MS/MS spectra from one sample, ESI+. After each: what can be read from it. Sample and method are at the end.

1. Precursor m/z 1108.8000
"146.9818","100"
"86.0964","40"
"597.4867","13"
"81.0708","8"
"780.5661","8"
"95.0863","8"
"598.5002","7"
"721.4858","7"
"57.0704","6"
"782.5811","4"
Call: No confident formula. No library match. Retention time: 5.6 min.

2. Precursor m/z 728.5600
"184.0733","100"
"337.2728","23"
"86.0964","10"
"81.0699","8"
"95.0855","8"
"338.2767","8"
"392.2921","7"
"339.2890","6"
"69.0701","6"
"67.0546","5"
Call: Ion formula probably C41H79NO7P+. (p = 0.84). Retention time: 5.6 min.
Peaks:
- 392.2921 C20H43NO4P+
- 339.2890 C21H39O3+
- 337.2728 C21H37O3+
- 184.0733 C5H15NO4P+
- 95.0855 C7H11+
- 86.0964 C5H12N+
- 81.0699 C6H9+
- 69.0701 C5H9+
- 67.0546 C5H7+

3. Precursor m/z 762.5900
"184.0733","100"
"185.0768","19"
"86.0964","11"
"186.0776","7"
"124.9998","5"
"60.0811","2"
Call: Likely the lipid PC 34:1 (C42H82NO8P, [M+H]+). The selected precursor is its M+2 isotope peak. (p = 0.84). Retention time: 5.6 min.

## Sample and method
Mass spectrometer: Q Exactive
Preparation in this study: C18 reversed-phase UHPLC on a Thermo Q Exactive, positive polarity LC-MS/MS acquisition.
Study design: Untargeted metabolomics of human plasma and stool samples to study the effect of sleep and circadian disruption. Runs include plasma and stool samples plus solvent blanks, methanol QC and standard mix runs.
Run details: method: C18 RP-UHPLC, positive mode, Q Exactive; run type: standard
Dataset: ONR HumanStudy
